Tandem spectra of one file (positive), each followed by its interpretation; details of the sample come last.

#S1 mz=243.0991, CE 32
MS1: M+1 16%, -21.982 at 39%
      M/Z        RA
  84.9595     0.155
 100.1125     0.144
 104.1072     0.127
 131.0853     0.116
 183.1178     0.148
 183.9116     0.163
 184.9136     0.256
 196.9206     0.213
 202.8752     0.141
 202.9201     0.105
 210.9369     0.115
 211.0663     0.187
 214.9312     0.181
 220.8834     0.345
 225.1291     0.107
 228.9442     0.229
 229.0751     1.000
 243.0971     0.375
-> Fragments with one fitting formula: 131.0853 C10H11+, 100.1125 C6H14N+. Elutes at 11.5 min.

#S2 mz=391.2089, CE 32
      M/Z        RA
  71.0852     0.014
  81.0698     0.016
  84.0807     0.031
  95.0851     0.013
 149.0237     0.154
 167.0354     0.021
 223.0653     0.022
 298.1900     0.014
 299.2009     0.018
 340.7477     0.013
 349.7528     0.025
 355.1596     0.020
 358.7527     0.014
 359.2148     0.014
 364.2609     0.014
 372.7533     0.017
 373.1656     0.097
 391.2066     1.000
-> Fragments with one fitting formula: 95.0851 C7H11+, 84.0807 C5H10N+, 81.0698 C6H9+, 71.0852 C5H11+. Often a marker: 84.0807 (lysine or pipecolate immonium); isomers are possible. The spectrum may be mixed. Elutes at 11.5 min.

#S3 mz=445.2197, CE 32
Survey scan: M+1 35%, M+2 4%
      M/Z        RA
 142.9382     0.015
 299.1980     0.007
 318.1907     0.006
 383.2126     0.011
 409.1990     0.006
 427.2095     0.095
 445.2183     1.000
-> Likely formula C23H34O7 ([M+Na]+, ion C23H34NaO7+). (p = 0.81). Elutes at 11.6 min.
Peak assignments: 445.2183 C23H34NaO7+ precursor; 427.2095 C23H32NaO6+ loss of H2O; 299.1980 C18H28NaO2+ loss of C5H6O5

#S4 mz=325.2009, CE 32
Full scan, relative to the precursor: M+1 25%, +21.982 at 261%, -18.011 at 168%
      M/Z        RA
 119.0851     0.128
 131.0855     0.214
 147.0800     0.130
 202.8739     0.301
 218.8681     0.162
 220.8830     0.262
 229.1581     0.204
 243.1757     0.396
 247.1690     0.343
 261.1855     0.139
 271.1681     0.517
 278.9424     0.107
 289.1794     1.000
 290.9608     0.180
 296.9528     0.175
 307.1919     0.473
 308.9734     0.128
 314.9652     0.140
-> Ion formula C18H29O5+; adduct and structure open. Elutes at 11.5 min.

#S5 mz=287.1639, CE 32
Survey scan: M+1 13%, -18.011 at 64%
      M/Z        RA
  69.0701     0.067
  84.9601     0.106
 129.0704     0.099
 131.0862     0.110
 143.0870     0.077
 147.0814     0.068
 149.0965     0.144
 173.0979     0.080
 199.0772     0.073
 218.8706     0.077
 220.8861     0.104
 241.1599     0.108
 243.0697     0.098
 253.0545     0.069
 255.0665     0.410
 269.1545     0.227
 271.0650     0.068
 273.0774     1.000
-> Tentative composition C18H23O3+. This scan alone may not settle the call. Some main peaks are unassigned, so the spectrum may be mixed. Elutes at 11.5 min.

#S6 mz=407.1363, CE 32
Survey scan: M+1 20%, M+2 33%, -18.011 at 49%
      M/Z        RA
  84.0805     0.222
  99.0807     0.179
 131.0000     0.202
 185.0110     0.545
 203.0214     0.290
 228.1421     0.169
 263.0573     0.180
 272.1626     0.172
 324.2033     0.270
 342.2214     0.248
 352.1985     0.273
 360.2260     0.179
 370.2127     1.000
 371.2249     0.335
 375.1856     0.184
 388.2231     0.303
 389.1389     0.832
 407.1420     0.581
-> Fragments with one fitting formula: 99.0807 C6H11O+, 84.0805 C5H10N+. Often a marker: 84.0805 (lysine or pipecolate immonium); isomers are possible. Elutes at 11.6 min.

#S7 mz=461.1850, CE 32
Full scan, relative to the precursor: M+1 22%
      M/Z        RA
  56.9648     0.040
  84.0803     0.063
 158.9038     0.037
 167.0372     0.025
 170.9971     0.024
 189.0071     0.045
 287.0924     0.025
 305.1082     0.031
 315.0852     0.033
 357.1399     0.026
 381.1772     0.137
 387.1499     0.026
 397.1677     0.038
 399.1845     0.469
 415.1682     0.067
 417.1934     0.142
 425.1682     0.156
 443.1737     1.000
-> Losses from the precursor: H2O to 443.1737. Fragments with one fitting formula: 84.0803 C5H10N+. Elutes at 11.6 min.

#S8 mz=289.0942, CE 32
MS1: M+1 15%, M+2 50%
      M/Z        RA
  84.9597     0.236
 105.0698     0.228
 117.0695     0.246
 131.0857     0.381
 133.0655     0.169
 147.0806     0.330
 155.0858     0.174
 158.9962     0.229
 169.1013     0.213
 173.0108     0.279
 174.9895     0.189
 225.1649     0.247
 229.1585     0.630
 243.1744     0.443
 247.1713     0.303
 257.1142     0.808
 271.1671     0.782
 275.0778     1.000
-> Fragments with one fitting formula: 169.1013 C13H13+, 155.0858 C12H11+, 131.0857 C10H11+, 117.0695 C9H9+, 105.0698 C8H9+. Elutes at 11.5 min.

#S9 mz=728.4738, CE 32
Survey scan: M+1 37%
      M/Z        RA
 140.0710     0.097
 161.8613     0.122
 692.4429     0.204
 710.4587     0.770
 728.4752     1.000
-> Tentative composition C42H66NO9+. Elutes at 11.5 min.

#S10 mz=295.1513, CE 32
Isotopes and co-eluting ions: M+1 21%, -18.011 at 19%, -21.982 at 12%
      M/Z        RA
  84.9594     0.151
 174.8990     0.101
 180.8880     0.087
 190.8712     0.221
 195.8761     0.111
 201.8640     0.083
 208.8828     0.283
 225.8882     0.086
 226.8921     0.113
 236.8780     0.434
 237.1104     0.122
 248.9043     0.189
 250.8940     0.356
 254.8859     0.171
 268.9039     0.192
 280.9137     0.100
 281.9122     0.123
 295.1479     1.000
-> Likely inorganic or metal-containing ion. (p = 0.80). Elutes at 11.5 min.

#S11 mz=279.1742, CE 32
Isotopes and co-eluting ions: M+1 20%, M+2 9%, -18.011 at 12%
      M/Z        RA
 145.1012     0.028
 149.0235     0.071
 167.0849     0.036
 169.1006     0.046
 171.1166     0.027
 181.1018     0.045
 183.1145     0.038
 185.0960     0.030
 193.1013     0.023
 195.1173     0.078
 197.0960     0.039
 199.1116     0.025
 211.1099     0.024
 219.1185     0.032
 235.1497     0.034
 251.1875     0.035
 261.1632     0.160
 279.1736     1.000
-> Tentatively the lipid FA 20:8 (C20H24O2, [M+H-H2O]+). (p = 0.53). Elutes at 11.6 min.
Peak assignments: 279.1736 C20H23O+ precursor; 261.1632 C20H21+ loss of H2O; 199.1116 C14H15O+ loss of C6H8; 197.0960 C14H13O+ loss of C6H10; 195.1173 C15H15+ loss of C5H8O; 193.1013 C15H13+ loss of C5H10O; 185.0960 C13H13O+ loss of C7H10; 181.1018 C14H13+ loss of C6H10O; 171.1166 C13H15+ loss of C7H8O; 169.1006 C13H13+ loss of C7H10O; 167.0849 C13H11+ loss of C7H12O; 145.1012 C11H13+ loss of C9H10O

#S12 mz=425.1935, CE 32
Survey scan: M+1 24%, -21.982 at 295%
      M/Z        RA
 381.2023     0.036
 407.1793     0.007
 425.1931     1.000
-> Tentative composition C23H30NaO6+. Elutes at 11.5 min.

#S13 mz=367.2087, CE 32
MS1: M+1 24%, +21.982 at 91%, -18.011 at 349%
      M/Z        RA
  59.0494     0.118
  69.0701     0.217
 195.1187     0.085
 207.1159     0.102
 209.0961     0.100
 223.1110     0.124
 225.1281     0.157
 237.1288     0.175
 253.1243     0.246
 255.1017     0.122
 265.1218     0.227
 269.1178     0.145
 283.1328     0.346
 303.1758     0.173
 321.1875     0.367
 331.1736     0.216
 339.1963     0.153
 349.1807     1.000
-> Fragments with one fitting formula: 69.0701 C5H9+, 59.0494 C3H7O+. Elutes at 11.5 min.

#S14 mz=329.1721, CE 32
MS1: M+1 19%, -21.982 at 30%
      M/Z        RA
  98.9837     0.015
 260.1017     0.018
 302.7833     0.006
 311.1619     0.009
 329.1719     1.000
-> Tentative composition C18H26NaO4+. (p = 0.89). Elutes at 11.6 min.
Peak assignments: 329.1719 C18H26NaO4+ precursor; 311.1619 C18H24NaO3+ loss of H2O; 260.1017 C13H17NaO4+•

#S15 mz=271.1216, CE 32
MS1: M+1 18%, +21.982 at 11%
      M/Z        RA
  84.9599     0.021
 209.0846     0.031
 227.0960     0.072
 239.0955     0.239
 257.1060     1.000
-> Likely metal adduct ion. (p = 0.72). Elutes at 11.5 min.

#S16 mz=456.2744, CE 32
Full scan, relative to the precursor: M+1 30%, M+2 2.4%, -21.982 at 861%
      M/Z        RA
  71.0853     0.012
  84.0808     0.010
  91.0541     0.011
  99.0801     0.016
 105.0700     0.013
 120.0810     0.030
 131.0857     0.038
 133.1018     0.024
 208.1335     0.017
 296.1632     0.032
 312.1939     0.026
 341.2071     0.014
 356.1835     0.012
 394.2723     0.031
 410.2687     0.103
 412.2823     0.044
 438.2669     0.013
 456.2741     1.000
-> Likely formula C27H37NO5 ([M+H]+, ion C27H38NO5+). (p = 0.83). Elutes at 11.6 min.
Peak assignments: 456.2741 C27H38NO5+ precursor; 410.2687 C26H36NO3+ loss of CH2O2; 312.1939 C17H28O5+•; 296.1632 C16H24O5+•; 208.1335 C12H18NO2+; 133.1018 C10H13+; 131.0857 C10H11+; 120.0810 C8H10N+; 105.0700 C8H9+; 99.0801 C6H11O+; 91.0541 C7H7+; 84.0808 C5H10N+; 71.0853 C5H11+

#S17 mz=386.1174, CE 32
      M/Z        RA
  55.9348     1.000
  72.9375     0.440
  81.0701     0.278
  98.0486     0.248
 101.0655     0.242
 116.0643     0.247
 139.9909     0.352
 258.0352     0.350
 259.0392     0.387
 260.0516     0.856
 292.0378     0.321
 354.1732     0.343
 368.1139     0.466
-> Reads as iron adduct ion (FeC17H29NO3Cl+). This scan alone may not settle the call. (p = 0.77). Elutes at 11.6 min.

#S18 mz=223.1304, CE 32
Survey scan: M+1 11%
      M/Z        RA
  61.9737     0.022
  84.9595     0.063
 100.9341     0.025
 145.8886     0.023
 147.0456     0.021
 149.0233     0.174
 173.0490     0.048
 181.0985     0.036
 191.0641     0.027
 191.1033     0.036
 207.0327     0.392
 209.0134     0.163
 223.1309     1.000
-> Likely siloxane background ion. (p = 0.95). Elutes at 11.5 min.

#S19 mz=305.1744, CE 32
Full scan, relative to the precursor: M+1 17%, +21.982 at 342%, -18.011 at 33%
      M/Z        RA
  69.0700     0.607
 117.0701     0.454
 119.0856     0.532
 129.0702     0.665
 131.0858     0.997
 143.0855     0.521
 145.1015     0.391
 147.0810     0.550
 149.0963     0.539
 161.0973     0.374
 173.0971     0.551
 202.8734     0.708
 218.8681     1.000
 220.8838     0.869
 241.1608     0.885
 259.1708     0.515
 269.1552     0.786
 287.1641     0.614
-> Ion formula C18H25O4+; adduct and structure open. (p = 1.00). Elutes at 11.5 min.
Peak assignments: 287.1641 C18H23O3+ loss of H2O; 173.0971 C12H13O+ loss of C6H12O3; 149.0963 C10H13O+ loss of C8H12O3; 147.0810 C10H11O+ loss of C8H14O3; 145.1015 C11H13+ loss of C7H12O4; 143.0855 C11H11+ loss of C7H14O4; 131.0858 C10H11+ loss of C8H14O4; 129.0702 C10H9+ loss of C8H16O4; 119.0856 C9H11+ loss of C9H14O4; 117.0701 C9H9+ loss of C9H16O4; 69.0700 C5H9+

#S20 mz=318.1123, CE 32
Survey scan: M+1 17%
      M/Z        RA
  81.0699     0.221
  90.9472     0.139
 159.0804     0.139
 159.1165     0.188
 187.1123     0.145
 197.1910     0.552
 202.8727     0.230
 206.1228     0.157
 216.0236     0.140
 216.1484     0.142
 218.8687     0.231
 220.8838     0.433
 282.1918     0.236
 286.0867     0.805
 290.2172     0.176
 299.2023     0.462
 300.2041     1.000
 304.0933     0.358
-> Losses from the precursor: CH4O to 286.0867. Fragments with one fitting formula: 81.0699 C6H9+. Elutes at 11.5 min.

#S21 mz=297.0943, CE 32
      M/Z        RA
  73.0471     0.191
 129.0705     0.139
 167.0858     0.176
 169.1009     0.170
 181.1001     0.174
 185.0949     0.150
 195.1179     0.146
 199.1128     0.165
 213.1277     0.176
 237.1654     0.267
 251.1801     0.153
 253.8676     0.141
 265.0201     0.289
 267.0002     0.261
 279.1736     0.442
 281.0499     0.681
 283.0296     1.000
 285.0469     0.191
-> Tentative composition C12H18NaO7+. The call may need more than this one scan. The spectrum may be mixed. Elutes at 11.5 min.

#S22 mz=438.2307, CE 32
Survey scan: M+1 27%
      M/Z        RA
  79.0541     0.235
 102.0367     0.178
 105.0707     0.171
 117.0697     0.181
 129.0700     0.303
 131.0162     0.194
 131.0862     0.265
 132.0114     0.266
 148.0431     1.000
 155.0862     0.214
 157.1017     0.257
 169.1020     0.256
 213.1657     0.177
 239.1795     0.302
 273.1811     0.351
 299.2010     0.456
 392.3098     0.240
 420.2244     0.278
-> Likely formula C23H35NO5S ([M+H]+, ion C23H36NO5S+). (p = 0.74). Elutes at 11.5 min.
Peak assignments: 299.2010 C20H27O2+ loss of C3H9NO3S; 239.1795 C18H23+ loss of C5H13NO5S; 169.1020 C13H13+; 157.1017 C12H13+; 155.0862 C12H11+; 148.0431 C5H10NO2S+; 132.0114 C4H6NO2S+; 131.0862 C10H11+; 131.0162 C5H7O2S+; 129.0700 C10H9+; 117.0697 C9H9+; 105.0707 C8H9+; 102.0367 C4H8NS+; 79.0541 C6H7+

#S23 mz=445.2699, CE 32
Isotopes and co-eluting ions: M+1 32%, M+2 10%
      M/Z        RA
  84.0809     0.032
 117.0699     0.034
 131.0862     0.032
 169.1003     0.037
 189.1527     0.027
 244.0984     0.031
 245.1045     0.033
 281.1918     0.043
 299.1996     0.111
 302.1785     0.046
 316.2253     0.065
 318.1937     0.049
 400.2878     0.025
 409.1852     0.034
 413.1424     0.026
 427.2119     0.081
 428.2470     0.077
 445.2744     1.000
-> Fragments with one fitting formula: 131.0862 C10H11+, 117.0699 C9H9+, 84.0809 C5H10N+. Often a marker: 84.0809 (lysine or pipecolate immonium); isomers are possible. Elutes at 11.5 min.

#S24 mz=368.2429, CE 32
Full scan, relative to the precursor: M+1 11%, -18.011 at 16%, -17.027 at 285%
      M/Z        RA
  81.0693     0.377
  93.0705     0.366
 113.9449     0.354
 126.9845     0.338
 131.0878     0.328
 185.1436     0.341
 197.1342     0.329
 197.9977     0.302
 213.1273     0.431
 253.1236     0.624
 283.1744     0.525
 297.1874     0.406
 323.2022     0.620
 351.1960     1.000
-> Ion formula C20H34NO5+; adduct and structure open. This scan alone may not settle the call. Some main peaks are unassigned, so the spectrum may be mixed. Elutes at 11.6 min.

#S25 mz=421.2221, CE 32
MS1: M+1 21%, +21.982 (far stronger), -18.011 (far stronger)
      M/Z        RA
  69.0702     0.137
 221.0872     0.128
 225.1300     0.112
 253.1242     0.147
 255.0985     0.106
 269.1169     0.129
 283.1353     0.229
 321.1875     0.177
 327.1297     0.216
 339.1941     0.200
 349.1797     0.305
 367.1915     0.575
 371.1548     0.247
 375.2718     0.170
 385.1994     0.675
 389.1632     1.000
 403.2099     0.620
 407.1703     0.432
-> Likely formula C23H32O7 ([M+H]+, ion C23H33O7+). Elutes at 11.5 min.

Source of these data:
Organism: Homo sapiens
Acquired on: Thermo Q Exactive HF-X Orbitrap
Preparation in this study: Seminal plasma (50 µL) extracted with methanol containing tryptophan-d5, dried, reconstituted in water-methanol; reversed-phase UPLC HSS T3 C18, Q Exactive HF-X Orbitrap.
Material: seminal plasma
Clinical group: normal semen quality
Birth outcome: Live birth
This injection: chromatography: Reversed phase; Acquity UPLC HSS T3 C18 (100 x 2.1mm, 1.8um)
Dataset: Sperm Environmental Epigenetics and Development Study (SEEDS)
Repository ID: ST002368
